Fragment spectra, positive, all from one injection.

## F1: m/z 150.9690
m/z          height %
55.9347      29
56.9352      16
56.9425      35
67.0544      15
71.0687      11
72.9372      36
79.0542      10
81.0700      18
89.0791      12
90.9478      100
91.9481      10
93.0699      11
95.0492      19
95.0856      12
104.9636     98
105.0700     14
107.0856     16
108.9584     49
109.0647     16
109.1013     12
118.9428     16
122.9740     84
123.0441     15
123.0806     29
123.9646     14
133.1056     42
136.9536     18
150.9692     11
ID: Precursor loses CO to 122.9740, C2H2O to 108.9584, CH2O2 to 104.9636, C2H4O2 to 90.9478. Formula: undetermined. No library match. Elutes at 6.6 min. CE 40.

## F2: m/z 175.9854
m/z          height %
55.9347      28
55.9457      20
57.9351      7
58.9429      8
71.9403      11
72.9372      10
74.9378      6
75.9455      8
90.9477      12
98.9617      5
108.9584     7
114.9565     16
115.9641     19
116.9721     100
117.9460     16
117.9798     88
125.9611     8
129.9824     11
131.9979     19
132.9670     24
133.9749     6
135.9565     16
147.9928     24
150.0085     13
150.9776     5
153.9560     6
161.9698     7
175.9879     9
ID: Likely inorganic or metal-containing ion. (p = 0.80). Elutes at 6.6 min. CE 40.

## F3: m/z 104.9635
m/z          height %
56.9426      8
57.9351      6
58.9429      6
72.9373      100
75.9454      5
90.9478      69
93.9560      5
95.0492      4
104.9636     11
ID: Likely inorganic or metal-containing ion. (p = 0.80). Elutes at 6.7 min. CE 40.

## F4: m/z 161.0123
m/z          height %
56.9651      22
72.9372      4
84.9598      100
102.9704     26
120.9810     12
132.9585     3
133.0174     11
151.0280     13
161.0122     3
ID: Reads as calcium adduct ion (CaC4H9O4+). (p = 0.79). Elutes at 6.6 min. CE 40.

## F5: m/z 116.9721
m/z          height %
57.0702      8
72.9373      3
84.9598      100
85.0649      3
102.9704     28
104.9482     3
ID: Likely inorganic or metal-containing ion. (p = 0.80) The spectrum may be mixed. Elutes at 6.7 min. CE 40.

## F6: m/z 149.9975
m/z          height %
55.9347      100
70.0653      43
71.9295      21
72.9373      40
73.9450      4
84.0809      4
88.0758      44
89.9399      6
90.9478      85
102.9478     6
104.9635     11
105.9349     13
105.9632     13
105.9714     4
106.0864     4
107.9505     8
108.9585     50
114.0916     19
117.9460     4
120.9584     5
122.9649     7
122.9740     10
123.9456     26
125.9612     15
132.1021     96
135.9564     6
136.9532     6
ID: Likely inorganic or metal-containing ion. (p = 0.80) The spectrum may be mixed. Elutes at 6.7 min. CE 40.

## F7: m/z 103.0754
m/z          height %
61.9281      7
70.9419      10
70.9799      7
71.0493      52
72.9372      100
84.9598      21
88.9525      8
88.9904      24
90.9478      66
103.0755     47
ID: C5H11O2+; most likely C5H10O2 as [M+H]+. No structure assigned. Some main peaks are unassigned, so the spectrum may be mixed. Elutes at 6.6 min. CE 40.

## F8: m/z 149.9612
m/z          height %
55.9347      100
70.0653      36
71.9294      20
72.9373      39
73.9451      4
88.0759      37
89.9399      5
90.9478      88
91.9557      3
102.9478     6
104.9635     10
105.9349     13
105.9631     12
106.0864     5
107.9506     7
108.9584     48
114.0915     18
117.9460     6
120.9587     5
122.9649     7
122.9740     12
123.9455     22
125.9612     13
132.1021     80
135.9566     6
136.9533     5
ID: Likely inorganic or metal-containing ion. (p = 0.80) The spectrum may be mixed. Elutes at 6.7 min. CE 40.

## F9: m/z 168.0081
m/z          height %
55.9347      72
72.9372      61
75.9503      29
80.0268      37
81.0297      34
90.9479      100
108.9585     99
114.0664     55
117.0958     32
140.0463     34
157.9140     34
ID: Likely inorganic or metal-containing ion. (p = 0.65). Elutes at 6.6 min. CE 40.

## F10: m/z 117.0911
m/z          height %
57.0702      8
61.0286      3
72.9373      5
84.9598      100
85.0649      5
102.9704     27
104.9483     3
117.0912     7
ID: Tentative composition C6H13O2+. Some main peaks are unassigned, so the spectrum may be mixed. The spectrum may be mixed. Elutes at 6.6 min. CE 40.

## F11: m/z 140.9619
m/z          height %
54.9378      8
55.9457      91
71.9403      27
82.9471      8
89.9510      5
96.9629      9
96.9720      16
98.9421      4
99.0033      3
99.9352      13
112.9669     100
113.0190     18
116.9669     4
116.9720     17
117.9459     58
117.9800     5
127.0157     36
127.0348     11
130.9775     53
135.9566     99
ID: Likely inorganic or metal-containing ion. (p = 0.80). Elutes at 6.6 min. CE 40.

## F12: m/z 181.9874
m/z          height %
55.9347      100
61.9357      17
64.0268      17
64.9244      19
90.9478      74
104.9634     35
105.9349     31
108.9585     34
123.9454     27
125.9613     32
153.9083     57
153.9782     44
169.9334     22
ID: Likely inorganic or metal-containing ion. (p = 0.80). Elutes at 6.6 min. CE 40.

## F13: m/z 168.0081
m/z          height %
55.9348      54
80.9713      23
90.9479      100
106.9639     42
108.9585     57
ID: Likely inorganic or metal-containing ion. (p = 0.80). Elutes at 6.7 min. CE 40.

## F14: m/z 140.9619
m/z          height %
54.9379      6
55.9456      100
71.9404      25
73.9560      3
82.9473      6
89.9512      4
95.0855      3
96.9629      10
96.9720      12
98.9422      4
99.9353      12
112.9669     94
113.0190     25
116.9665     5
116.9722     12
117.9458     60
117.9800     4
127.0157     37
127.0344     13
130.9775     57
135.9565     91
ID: Likely inorganic or metal-containing ion. (p = 0.80). Elutes at 6.7 min. CE 40.

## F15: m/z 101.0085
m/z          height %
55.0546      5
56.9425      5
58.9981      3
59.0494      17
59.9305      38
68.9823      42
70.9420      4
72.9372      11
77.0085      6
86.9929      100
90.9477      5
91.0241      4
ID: Reads as magnesium adduct ion (MgC2H5O3+). (p = 0.97). Elutes at 6.6 min. CE 40.

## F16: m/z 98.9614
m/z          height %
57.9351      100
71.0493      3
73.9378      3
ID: Likely inorganic or metal-containing ion. (p = 0.80). Elutes at 6.6 min. CE 40.

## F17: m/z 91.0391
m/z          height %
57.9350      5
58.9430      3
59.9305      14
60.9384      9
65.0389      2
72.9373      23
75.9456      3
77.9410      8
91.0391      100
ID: C3H7O3+; most likely C3H6O3 as [M+H]+. No structure assigned. Elutes at 6.6 min. CE 40.

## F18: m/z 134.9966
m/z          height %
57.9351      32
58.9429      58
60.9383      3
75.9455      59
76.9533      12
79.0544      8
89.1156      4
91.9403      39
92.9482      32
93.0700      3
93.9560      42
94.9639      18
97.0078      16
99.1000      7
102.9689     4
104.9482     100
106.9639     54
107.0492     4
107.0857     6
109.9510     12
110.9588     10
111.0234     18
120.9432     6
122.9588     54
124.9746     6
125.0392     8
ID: Likely inorganic or metal-containing ion. (p = 0.80) The spectrum may be mixed. Elutes at 6.6 min. CE 40.

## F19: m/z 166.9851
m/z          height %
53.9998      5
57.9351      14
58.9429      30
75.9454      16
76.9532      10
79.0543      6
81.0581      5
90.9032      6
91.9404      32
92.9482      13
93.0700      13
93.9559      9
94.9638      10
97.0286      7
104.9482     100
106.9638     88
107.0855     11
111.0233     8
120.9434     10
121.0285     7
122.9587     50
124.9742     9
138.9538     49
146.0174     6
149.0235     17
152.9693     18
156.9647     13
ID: Likely inorganic or metal-containing ion. (p = 0.80). Elutes at 6.6 min. CE 40.

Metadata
Organism or sample type: Mus musculus
Instrument: Thermo Q Exactive HF hybrid Orbitrap
Time: 2 days
Material: brown adipose tissue
Method: positive mode, BEH C18
Genotype: wild type
Treatment: room temperature control 23 C
Data set: Paracrine stimulation of brown adipose tissue vascularization by adipocyte O-GlcNAc signaling
Accession: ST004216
